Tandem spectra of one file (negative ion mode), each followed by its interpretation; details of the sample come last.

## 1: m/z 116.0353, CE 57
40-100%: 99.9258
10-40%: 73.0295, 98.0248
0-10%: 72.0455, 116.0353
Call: Composition C4H6NO3-; not identified further. Much of the strong signal is not assigned to this ion. The spectrum may be mixed. Observed at 575 s.

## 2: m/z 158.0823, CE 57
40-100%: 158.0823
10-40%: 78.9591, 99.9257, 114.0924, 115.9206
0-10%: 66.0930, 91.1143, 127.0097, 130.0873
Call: Ion C7H12NO3-, likely [M-H]- of C7H13NO3; structure open. Observed at 576 s.

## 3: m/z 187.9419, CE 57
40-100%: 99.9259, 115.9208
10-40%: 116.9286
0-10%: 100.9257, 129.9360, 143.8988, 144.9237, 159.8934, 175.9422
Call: Reads as inorganic or metal-containing ion. Observed at 576 s.

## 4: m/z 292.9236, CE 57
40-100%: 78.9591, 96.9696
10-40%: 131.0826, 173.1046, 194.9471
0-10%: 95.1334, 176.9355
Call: Reads as inorganic or metal-containing ion. Observed at 577 s.

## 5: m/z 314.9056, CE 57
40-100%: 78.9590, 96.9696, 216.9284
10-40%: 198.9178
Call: Reads as inorganic or metal-containing ion. Observed at 577 s.

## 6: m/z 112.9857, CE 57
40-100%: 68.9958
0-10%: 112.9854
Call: [M-H]- of C2HF3O2; best candidate, uncertain: Trifluoroacetic acid, O=C(O)C(F)(F)F. Likely class: Carboxylic acids and derivatives. Observed at 577 s.
Ranked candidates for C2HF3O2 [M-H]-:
  Trifluoroacetic acid, O=C(O)C(F)(F)F: 0.60
  2,2-difluoro-2-hydroxyacetyl fluoride, O=C(F)C(O)(F)F: 0.07
  3,3,4-trifluorodioxetane, FC1OOC1(F)F: 0.04
  other: 0.29
Peak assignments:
  112.9854: C2F3O2- precursor
  68.9958: CF3- (CO2 lost)

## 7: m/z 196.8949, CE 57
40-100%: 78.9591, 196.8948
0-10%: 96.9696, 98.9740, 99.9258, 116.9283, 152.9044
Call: Reads as inorganic or metal-containing ion. Observed at 578 s.

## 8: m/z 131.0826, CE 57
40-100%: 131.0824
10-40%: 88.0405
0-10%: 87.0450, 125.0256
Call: Ion formula probably C5H11N2O2-. Observed at 578 s.
Peak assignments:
  131.0824: C5H11N2O2- precursor
  88.0405: C3H6NO2- (C2H5N lost)
  87.0450: C4H7O2- (CH4N2 lost)

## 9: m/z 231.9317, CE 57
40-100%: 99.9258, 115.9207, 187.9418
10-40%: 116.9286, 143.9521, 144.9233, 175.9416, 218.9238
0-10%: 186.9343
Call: Reads as inorganic or metal-containing ion. Observed at 578 s.

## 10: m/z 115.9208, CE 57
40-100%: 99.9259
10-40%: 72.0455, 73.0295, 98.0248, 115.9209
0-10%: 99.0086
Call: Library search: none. Formula: undetermined. Observed at 579 s.

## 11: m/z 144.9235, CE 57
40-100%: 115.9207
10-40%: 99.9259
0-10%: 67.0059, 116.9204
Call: Reads as inorganic or metal-containing ion. Observed at 579 s.

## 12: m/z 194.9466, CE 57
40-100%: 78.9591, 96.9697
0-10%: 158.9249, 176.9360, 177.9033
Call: Reads as inorganic or metal-containing ion. Observed at 580 s.

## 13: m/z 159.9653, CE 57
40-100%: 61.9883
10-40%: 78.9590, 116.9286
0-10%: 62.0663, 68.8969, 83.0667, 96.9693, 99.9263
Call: Probably not a sample metabolite as such: salt cluster ion, H3NO7P-. Observed at 580 s.

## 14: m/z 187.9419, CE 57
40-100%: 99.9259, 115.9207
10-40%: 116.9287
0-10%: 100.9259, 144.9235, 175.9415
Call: Reads as inorganic or metal-containing ion. Observed at 581 s.

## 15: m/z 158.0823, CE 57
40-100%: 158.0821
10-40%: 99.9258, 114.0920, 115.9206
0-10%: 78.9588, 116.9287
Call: Reads as inorganic or metal-containing ion. Observed at 581 s.

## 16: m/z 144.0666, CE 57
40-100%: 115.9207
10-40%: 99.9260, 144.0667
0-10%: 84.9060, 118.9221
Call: Composition C6H10NO3-; not identified further. A better scan would help confirm this. Much of the strong signal is not assigned to this ion. Observed at 582 s.

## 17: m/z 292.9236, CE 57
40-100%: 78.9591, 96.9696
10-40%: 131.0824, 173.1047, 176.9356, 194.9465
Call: Reads as inorganic or metal-containing ion. Observed at 582 s.

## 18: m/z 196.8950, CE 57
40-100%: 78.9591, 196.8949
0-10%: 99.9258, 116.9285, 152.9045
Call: Reads as inorganic or metal-containing ion. A better scan would help confirm this. Observed at 583 s.

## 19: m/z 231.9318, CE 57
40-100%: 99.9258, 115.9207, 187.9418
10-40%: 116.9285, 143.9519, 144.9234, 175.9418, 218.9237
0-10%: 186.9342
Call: Reads as inorganic or metal-containing ion. Observed at 583 s.

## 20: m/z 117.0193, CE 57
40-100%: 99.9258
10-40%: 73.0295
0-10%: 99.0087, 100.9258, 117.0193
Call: Likely Succinic acid, O=C(O)CCC(=O)O (C4H6O4, [M-H]-). The spectrum may be mixed. Observed at 584 s.

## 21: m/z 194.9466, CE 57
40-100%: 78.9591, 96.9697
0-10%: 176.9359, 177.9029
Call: Reads as inorganic or metal-containing ion. Observed at 584 s.

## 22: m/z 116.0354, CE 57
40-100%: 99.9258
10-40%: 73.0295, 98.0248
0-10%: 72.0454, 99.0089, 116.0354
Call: Composition C4H6NO3-; not identified further. Much of the strong signal is not assigned to this ion. The spectrum may be mixed. Observed at 584 s.

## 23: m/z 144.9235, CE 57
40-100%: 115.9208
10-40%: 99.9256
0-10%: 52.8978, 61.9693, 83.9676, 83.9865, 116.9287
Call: Reads as inorganic or metal-containing ion. Observed at 584 s.

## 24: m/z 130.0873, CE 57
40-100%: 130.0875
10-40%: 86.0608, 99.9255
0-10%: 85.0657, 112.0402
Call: Ion C6H12NO2-, likely [M-H]- of C6H13NO2; structure open. Likely class: Carboxylic acids and derivatives. Observed at 585 s.
Ranked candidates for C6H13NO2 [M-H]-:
  Leucine, CC(C)CC(N)C(=O)O: 0.14
  2-(propan-2-ylamino)propanoic acid, CC(C)NC(C)C(=O)O: 0.04
  other: 0.82
Peak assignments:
  130.0875: C6H12NO2- precursor
  86.0608: C4H8NO- (C2H4O lost)
  85.0657: C5H9O- (CH3NO lost)

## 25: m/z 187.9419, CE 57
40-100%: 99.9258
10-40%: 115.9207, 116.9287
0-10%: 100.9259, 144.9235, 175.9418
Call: Reads as inorganic or metal-containing ion. Observed at 586 s.

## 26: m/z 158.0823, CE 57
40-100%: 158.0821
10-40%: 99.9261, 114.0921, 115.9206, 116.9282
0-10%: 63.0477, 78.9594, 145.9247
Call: Reads as inorganic or metal-containing ion. Observed at 587 s.

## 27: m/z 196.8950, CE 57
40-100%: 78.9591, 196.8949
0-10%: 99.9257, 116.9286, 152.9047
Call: Reads as inorganic or metal-containing ion. A better scan would help confirm this. Observed at 587 s.

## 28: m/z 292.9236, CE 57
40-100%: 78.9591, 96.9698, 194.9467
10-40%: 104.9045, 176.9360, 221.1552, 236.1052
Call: Reads as inorganic or metal-containing ion. Observed at 587 s.

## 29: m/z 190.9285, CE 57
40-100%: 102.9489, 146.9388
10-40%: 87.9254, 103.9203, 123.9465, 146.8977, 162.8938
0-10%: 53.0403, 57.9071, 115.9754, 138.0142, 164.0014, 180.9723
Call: Reads as inorganic or metal-containing ion. Observed at 588 s.

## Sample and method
Study organism: Eggerthella lenta
Mass spectrometer: Thermo Q Exactive HF hybrid Orbitrap
This injection: material: Bacterial culture supernatant; time point: TP3; arg group: R
Study: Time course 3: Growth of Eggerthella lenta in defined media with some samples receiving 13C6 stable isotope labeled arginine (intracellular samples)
